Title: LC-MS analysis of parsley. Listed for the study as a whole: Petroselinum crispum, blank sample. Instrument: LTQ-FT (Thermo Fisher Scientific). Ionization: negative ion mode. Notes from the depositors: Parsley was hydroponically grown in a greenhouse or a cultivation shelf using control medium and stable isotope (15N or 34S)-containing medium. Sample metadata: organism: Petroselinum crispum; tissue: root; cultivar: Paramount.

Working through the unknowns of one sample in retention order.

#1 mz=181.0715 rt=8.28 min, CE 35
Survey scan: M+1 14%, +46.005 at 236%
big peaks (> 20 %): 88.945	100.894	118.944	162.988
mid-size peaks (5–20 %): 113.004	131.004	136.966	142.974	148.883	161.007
Best ion formula, uncertain: C6H13O6-. This scan alone may not settle the call. Some main peaks are unassigned, so the spectrum may be mixed.

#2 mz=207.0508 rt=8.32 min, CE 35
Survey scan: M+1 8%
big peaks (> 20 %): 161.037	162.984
Best ion formula, uncertain: C7H11O7-. This scan alone may not settle the call. Some main peaks are unassigned, so the spectrum may be mixed.

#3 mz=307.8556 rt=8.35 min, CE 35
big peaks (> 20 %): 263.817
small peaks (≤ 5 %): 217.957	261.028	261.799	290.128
Likely inorganic or metal-containing ion. This scan alone may not settle the call. (p = 0.78)

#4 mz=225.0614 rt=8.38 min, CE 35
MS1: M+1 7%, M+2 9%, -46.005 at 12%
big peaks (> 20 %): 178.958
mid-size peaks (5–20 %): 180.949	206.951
Best ion formula, uncertain: C7H13O8-. Some main peaks are unassigned, so the spectrum may be mixed.

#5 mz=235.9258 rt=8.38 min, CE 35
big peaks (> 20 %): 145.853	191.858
Likely inorganic or metal-containing ion. (p = 0.65)

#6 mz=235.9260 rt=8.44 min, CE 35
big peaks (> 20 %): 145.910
Likely inorganic or metal-containing ion. (p = 0.65)

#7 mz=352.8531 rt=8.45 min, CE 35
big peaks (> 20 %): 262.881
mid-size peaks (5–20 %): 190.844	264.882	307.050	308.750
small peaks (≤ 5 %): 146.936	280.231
Likely inorganic or metal-containing ion. (p = 0.65)

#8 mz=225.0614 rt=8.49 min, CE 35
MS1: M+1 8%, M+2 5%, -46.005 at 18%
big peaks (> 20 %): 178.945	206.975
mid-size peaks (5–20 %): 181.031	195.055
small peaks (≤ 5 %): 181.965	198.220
Ion formula C7H13O8-; adduct and structure open. This scan alone may not settle the call. Some main peaks are unassigned, so the spectrum may be mixed.
